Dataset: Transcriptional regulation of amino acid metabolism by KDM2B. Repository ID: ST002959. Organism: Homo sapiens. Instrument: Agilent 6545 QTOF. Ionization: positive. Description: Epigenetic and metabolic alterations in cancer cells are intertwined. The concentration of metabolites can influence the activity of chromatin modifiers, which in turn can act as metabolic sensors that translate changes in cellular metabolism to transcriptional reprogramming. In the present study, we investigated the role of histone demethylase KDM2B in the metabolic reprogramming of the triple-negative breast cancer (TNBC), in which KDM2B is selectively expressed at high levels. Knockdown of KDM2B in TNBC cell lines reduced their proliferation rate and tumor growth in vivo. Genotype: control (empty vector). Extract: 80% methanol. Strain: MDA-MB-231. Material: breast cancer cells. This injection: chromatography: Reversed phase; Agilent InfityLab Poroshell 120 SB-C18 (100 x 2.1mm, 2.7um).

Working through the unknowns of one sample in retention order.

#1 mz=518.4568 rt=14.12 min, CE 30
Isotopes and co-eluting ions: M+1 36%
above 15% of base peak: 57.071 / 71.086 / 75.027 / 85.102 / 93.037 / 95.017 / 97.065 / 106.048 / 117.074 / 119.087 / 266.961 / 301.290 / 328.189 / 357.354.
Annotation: Small ions: 97.065 C6H9O+, 85.102 C6H13+, 71.086 C5H11+.

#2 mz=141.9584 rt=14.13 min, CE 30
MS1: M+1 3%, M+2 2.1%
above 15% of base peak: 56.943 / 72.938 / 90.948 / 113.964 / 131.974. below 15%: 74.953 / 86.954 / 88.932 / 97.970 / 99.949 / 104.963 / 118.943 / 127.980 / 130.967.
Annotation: Likely inorganic or metal-containing ion. (p = 0.80)

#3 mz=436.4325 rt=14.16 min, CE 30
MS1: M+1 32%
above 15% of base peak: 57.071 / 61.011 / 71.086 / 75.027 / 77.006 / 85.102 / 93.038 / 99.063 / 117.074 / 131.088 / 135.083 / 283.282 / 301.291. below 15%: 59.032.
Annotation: Small ions: 85.102 C6H13+.

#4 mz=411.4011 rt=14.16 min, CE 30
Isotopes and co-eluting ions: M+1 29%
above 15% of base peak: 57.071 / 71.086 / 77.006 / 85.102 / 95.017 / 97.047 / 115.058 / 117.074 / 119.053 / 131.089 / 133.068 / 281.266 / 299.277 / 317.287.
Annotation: Small ions: 85.102 C6H13+, 71.086 C5H11+.

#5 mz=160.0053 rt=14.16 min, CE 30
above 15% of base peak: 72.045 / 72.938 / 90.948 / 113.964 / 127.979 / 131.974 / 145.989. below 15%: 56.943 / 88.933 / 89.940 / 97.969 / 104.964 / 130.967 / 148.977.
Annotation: Likely inorganic or metal-containing ion. (p = 0.80)

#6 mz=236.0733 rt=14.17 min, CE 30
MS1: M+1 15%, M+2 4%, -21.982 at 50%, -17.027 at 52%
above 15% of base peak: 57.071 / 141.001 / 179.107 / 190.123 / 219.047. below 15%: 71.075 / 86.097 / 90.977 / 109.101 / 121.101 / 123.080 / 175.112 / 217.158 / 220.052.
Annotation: Tentative composition C12H14NO2S+. A better scan would help confirm this.

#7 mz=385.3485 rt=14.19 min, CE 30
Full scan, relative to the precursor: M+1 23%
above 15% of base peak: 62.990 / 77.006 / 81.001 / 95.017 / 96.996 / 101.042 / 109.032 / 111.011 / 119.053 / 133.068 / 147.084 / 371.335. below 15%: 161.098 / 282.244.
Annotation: Unknown.

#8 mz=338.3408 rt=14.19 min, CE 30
above 15% of base peak: 57.071 [C4H9+] / 69.071 [C5H9+] / 71.086 [C5H11+] / 81.071 [C6H9+] / 83.086 [C6H11+] / 85.102 [C6H13+] / 95.086 [C7H11+] / 97.102 [C7H13+] / 109.101 [C8H13+] / 111.118 [C8H15+] / 121.101 [C9H13+] / 323.896 / 324.893 / 338.344 [precursor].
Annotation: Composition C22H44NO+; not identified further. (p = 1.00)

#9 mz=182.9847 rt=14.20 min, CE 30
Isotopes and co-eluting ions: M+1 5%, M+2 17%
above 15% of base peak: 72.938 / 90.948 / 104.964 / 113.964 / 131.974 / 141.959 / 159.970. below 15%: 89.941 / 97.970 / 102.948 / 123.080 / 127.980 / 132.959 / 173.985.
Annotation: Likely inorganic or metal-containing ion. (p = 0.80)

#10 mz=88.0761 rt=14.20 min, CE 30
above 15% of base peak: 70.066 [C4H8N+ (loss of H2O)] / 88.076 [precursor]. below 15%: 56.050 [C3H6N+ (loss of CH4O)] / 60.081 [C3H10N+ (loss of CO)] / 68.050 / 69.071 / 72.999.
Annotation: Composition C4H10NO+; not identified further. (p = 0.92).
Ranked candidates: Diethanolamine, OCCNCCO as [M+H-H2O]+ (0.28); 1,2-dimethylaziridin-2-ol, CN1CC1(C)O as [M+H]+ (0.05); 2-(1-Aziridinyl)ethanol, OCCN1CC1 as [M+H]+ (0.04); none of these (0.63)

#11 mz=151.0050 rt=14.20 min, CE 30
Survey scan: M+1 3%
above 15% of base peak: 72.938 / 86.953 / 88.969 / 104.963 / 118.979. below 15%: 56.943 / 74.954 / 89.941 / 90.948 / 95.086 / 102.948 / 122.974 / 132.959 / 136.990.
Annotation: Likely inorganic or metal-containing ion. (p = 0.80)

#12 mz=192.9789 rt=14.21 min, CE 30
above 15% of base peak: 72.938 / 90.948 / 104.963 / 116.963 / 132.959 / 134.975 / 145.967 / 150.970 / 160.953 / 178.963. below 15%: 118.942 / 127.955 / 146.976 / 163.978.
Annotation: Likely inorganic or metal-containing ion. (p = 0.80)

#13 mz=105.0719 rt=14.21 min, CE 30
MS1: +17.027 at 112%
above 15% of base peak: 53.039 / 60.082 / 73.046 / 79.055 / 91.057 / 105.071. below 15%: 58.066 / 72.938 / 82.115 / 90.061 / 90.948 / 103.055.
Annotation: Precursor loses CH4O to 73.046. Small ions: 103.055 C8H7+, 79.055 C6H7+.

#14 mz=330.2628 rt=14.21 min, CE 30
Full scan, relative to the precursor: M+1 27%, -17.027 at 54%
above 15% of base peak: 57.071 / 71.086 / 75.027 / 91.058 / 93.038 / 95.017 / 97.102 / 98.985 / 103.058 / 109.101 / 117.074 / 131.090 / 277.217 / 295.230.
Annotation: Ion C18H36NO4+, likely [M+NH4]+ of C18H32O4; structure open. Some main peaks are unassigned, so the spectrum may be mixed.

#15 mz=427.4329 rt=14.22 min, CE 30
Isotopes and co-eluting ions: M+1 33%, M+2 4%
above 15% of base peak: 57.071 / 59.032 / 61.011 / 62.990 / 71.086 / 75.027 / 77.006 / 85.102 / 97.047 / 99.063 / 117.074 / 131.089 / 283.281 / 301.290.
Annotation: Small ions: 85.102 C6H13+, 71.086 C5H11+.

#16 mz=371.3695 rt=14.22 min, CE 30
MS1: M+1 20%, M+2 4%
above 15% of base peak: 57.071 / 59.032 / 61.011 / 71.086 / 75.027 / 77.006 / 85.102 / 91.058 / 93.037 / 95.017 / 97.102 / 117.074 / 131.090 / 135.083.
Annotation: Small ions: 97.102 C7H13+, 85.102 C6H13+, 71.086 C5H11+.

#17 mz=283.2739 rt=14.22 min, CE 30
above 15% of base peak: 57.071 [C4H9+] / 69.071 [C5H9+] / 71.086 [C5H11+] / 73.040 [C2H5N2O+] / 81.071 [C6H9+] / 83.086 [C6H11+] / 85.102 [C6H13+ (loss of C11H22N2O)] / 95.086 [C7H11+ (loss of C10H24N2O)] / 97.101 [C7H13+ (loss of C10H22N2O)] / 107.086 [C8H11+ (loss of C9H24N2O)] / 109.102 [C8H13+ (loss of C9H22N2O)] / 121.101 [C9H13+ (loss of C8H22N2O)] / 135.118 [C10H15+ (loss of C7H20N2O)] / 149.096 [C10H13O+ (loss of C7H22N2)].
Annotation: Ion C17H35N2O+, likely [M+H]+ of C17H34N2O; structure open. (p = 0.79).
Ranked candidates for C17H34N2O [M+H]+: [(Z)-hexadec-7-enyl]urea, CCCCCCCCC=CCCCCCCNC(N)=O (0.46); none of these (0.54)

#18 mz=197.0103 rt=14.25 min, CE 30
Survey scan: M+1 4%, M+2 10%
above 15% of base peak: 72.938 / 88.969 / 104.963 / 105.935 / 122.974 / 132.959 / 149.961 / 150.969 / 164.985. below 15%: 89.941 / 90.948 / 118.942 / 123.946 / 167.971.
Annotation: Likely inorganic or metal-containing ion. (p = 0.80)

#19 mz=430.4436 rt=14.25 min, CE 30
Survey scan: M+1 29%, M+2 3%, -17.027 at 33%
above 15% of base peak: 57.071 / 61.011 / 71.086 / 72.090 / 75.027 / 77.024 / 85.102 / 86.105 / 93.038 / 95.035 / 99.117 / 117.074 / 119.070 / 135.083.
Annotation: Small ions: 119.070 C5H11O3+, 99.117 C7H15+, 85.102 C6H13+, 77.024 C2H5O3+.

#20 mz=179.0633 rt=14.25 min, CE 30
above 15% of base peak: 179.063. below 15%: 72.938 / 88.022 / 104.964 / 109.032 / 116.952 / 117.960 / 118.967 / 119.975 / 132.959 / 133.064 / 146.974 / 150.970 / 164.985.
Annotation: Unassigned.

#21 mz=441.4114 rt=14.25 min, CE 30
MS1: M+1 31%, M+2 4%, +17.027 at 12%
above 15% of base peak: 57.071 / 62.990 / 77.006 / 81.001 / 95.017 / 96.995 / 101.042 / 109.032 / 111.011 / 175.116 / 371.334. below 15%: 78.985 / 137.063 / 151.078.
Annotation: No annotation.

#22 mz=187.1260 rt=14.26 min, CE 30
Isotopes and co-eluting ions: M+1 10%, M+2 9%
above 15% of base peak: 83.086 [C6H11+ (loss of C3H8N2S)] / 88.022 [C3H6NS+ (loss of C6H13N)] / 122.930 / 140.941 / 187.128 [precursor]. below 15%: 57.071 [C4H9+ (loss of C5H10N2S)] / 90.904 / 109.102 [C8H13+ (loss of CH6N2S)] / 116.953 / 117.959 / 119.975 / 142.069 [C7H12NS+ (loss of C2H7N)] / 154.956 / 163.964.
Annotation: [M+H]+ of C9H18N2S; best candidate, uncertain: 3-cyclohexyl-1,1-dimethylthiourea, CN(C)C(=S)NC1CCCCC1. (p = 0.61).
Ranked candidates for C9H18N2S [M+H]+: 3-cyclohexyl-1,1-dimethylthiourea, CN(C)C(=S)NC1CCCCC1 (0.61); none of these (0.39)

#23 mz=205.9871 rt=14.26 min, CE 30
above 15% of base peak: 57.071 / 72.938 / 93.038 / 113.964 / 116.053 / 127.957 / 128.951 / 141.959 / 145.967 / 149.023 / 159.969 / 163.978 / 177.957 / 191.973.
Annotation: Likely inorganic or metal-containing ion. (p = 0.80)

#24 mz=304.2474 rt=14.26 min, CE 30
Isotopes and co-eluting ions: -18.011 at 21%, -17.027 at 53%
above 15% of base peak: 69.071 [C5H9+] / 111.118 [C8H15+ (loss of C8H19NO4)]. below 15%: 57.071 [C4H9+] / 88.076 / 95.086 [C7H11+] / 175.015 / 189.127 / 195.874 / 199.170 [C12H23O2+ (loss of C4H11NO2)] / 219.875 / 231.078 / 245.190 / 248.902 / 281.912.
Annotation: [M+NH4]+ of C16H30O4; best candidate, uncertain: 2,2,4-Trimethyl-1,3-pentadienol diisobutyrate, CC(C)C(=O)OCC(C)(C)C(OC(=O)C(C)C)C(C)C. Class: Carboxylic acids and derivatives. (p = 0.58).
Ranked candidates for C16H30O4 [M+NH4]+: 2,2,4-Trimethyl-1,3-pentadienol diisobutyrate, CC(C)C(=O)OCC(C)(C)C(OC(=O)C(C)C)C(C)C (0.58); 2,4,4-trimethylpentane-1,3-diyl bis(2-methylpropanoate), CC(C)C(=O)OCC(C)C(OC(=O)C(C)C)C(C)(C)C (0.04); none of these (0.38)

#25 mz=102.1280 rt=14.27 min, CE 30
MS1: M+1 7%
above 15% of base peak: 102.129 [precursor]. below 15%: 57.071 [C4H9+ (loss of C2H7N)] / 58.066 [C3H8N+ (loss of C3H8)] / 72.082 [C4H10N+ (loss of C2H6)] / 74.097 [C4H12N+ (loss of C2H4)].
Annotation: [M+H]+ of C6H15N, probably Triethylamine, CCN(CC)CC. Class: Organonitrogen compounds. (p = 0.78).
Ranked candidates for C6H15N [M+H]+: Triethylamine, CCN(CC)CC (0.78); none of these (0.22)

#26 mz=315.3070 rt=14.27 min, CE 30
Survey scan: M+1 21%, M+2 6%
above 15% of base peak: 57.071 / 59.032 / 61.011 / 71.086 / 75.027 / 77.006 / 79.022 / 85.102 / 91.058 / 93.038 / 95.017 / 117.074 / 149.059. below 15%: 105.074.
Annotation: Small ions: 85.102 C6H13+, 71.086 C5H11+.

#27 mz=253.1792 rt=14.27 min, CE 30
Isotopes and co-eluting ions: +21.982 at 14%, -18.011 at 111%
above 15% of base peak: 57.071 [C4H9+ (loss of C11H16O3)] / 71.086 [C5H11+ (loss of C10H14O3)] / 85.102 [C6H13+ (loss of C9H12O3)] / 95.086 [C7H11+ (loss of C8H14O3)] / 98.985 / 109.102 [C8H13+ (loss of C7H12O3)] / 141.055 [C7H9O3+ (loss of C8H16)] / 197.118 [C11H17O3+ (loss of C4H8)]. below 15%: 73.066 [C4H9O+ (loss of C11H16O2)] / 81.071 [C6H9+ (loss of C9H16O3)] / 83.086 [C6H11+ (loss of C9H14O3)] / 123.117 [C9H15+ (loss of C6H10O3)] / 137.097 [C9H13O+ (loss of C6H12O2)] / 179.106.
Annotation: Ion C15H25O3+, likely [M+H]+ of C15H24O3; structure open. (p = 0.78)

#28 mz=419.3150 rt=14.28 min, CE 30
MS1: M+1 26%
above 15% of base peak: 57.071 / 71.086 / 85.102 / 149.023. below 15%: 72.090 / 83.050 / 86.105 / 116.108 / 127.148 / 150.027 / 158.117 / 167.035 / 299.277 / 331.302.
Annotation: Small ions: 85.102 C6H13+, 71.086 C5H11+.

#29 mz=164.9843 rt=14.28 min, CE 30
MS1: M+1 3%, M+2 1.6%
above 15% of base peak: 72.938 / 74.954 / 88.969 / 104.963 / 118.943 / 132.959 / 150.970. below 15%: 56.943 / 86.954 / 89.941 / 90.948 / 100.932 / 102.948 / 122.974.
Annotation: Likely inorganic or metal-containing ion. (p = 0.80)
